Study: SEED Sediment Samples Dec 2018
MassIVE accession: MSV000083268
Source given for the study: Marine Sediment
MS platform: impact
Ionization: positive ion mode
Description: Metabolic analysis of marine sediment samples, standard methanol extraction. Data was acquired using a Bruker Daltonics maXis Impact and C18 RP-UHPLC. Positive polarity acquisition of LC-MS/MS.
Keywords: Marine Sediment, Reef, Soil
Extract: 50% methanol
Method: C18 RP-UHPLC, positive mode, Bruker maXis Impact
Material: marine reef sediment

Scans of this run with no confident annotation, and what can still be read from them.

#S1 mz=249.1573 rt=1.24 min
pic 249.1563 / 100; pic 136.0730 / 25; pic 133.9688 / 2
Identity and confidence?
Ion formula C12H22N2NaO2+; adduct and structure open. This scan alone may not settle the call.
Peaks: 249.1563 C12H22N2NaO2+ precursor; 136.0730 C6H11NNaO+

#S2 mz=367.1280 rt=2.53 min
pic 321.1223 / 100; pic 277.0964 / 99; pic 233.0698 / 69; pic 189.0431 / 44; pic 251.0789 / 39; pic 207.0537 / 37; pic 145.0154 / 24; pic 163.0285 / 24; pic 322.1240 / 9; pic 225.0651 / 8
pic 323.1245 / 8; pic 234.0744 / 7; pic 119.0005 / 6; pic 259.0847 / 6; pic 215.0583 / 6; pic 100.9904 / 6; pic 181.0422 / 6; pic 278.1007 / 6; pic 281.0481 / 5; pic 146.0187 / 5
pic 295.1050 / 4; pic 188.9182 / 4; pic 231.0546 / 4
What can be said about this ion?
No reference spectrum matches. Formula candidates: C12H23N4O7S+ (score 0.15, explains 81%). Precursor loses CH2O2 to 321.1223.

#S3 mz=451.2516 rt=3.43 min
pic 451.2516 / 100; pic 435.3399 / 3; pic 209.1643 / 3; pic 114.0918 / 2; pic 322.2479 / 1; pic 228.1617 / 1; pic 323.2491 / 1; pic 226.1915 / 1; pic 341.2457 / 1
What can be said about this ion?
Ion formula C19H40NaO10+; adduct and structure open. Another ion of the same compound would help confirm this.

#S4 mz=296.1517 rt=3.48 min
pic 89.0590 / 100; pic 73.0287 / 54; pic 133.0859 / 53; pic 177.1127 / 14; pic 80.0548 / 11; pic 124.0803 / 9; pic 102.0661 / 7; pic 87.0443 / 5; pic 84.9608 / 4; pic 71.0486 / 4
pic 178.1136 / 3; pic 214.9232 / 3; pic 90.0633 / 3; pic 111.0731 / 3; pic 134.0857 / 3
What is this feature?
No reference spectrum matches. No confident formula. Fragments with one fitting formula: 133.0859 C6H13O3+, 102.0661 C3H8N3O+, 89.0590 C4H9O2+, 73.0287 C3H5O2+.

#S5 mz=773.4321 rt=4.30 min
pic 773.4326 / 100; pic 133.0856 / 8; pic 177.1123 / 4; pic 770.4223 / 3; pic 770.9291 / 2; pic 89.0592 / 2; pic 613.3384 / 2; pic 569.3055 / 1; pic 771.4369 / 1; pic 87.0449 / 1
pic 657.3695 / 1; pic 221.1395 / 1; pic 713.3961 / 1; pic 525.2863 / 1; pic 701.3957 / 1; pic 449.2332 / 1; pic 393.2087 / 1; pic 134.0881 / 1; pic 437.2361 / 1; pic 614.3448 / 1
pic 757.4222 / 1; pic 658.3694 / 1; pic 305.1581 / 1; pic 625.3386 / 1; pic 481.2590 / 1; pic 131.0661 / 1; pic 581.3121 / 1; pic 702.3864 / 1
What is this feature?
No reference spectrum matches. No confident formula. Fragments with one fitting formula: 133.0856 C6H13O3+, 89.0592 C4H9O2+.

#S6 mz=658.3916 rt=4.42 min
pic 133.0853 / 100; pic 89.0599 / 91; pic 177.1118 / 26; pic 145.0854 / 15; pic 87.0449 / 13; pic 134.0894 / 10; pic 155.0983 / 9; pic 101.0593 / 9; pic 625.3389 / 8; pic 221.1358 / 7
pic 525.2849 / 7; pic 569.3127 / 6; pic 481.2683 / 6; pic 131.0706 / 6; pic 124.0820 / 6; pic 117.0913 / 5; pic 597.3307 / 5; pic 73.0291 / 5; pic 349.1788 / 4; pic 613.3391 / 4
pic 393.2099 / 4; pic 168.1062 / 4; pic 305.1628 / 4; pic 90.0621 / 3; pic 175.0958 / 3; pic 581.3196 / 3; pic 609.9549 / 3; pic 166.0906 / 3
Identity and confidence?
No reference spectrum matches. No confident formula. Fragments with one fitting formula: 145.0854 C7H13O3+, 131.0706 C6H11O3+, 101.0593 C5H9O2+, 89.0599 C4H9O2+.

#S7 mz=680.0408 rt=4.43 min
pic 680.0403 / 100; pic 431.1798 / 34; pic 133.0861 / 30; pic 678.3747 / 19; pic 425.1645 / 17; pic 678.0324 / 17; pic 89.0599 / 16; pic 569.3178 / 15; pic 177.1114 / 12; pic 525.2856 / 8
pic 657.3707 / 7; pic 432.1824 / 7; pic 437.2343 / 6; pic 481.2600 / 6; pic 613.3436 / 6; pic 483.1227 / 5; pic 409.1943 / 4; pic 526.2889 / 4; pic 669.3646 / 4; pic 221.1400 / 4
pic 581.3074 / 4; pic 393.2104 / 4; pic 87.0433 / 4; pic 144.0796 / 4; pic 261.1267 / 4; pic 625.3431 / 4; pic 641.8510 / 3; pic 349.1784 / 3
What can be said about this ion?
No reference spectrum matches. No confident formula. Fragments with one fitting formula: 133.0861 C6H13O3+, 89.0599 C4H9O2+.

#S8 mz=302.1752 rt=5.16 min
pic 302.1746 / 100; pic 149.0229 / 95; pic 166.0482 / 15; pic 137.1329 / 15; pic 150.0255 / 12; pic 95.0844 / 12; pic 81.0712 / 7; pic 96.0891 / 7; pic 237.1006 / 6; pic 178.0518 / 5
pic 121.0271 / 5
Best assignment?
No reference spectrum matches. Formula candidates: C18H24NO3+ (score 0.54, explains 37%). If right, neutral C18H23NO3, [M+H]+. Assuming C18H24NO3+: peaks explained: 149.0229 C8H5O3+, 137.1329 C10H17+.

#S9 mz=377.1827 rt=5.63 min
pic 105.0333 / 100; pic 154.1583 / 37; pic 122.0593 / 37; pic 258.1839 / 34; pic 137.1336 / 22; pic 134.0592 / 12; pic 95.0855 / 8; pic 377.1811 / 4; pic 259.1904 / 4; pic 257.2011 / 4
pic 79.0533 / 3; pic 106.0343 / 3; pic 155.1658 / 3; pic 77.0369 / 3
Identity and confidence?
Tentative composition C21H26N2NaO3+. Another ion of the same compound would help confirm this.
Peaks: 377.1811 C21H26N2NaO3+ precursor; 258.1839 C17H24NO+; 154.1583 C10H20N+; 134.0592 C8H8NO+; 122.0593 C7H8NO+; 105.0333 C7H5O+; 95.0855 C7H11+

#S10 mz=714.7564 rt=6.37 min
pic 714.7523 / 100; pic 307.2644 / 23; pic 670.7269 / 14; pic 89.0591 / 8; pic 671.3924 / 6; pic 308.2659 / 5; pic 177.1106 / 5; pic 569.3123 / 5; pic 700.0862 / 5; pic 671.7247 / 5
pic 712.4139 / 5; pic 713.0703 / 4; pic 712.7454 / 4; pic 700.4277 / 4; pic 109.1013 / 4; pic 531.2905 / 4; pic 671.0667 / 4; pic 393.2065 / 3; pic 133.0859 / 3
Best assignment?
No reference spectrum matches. No confident formula. Fragments with one fitting formula: 133.0859 C6H13O3+, 109.1013 C8H13+, 89.0591 C4H9O2+.

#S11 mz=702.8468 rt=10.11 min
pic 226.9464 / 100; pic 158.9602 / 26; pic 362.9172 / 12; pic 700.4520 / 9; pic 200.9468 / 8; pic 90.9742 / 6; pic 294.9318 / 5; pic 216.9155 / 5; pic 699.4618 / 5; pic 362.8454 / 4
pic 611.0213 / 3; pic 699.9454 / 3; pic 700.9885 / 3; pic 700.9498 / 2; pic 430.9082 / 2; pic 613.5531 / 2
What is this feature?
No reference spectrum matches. Formula candidates: C14H15BrCl2KN2O19+ (score 0.65, explains 63%). If right, neutral C14H15BrCl2N2O19, [M+K]+.

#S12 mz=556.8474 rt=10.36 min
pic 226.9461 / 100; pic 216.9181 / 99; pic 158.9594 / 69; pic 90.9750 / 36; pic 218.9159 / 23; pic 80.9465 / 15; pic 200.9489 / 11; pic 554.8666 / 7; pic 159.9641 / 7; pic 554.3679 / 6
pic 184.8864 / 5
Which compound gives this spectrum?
Reads as inorganic or metal-containing ion.

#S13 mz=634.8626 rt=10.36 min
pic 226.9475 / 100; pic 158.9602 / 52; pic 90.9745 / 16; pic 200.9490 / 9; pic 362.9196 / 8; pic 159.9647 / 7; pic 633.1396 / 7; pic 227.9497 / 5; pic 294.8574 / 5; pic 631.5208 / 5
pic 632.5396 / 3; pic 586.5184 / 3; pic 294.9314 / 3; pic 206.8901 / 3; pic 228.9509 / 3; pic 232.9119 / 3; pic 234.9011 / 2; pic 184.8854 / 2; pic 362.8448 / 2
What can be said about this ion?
Reads as inorganic or metal-containing ion.

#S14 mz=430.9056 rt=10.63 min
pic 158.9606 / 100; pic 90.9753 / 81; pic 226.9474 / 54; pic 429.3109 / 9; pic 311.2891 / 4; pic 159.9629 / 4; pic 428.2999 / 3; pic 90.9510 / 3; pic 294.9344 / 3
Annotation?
Reads as inorganic or metal-containing ion.

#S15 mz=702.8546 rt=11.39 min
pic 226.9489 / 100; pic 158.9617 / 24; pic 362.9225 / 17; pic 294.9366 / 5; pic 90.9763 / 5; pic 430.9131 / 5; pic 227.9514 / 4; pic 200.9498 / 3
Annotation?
Probably not a sample metabolite as such: salt cluster ion, C7H14O21P2Na9+.
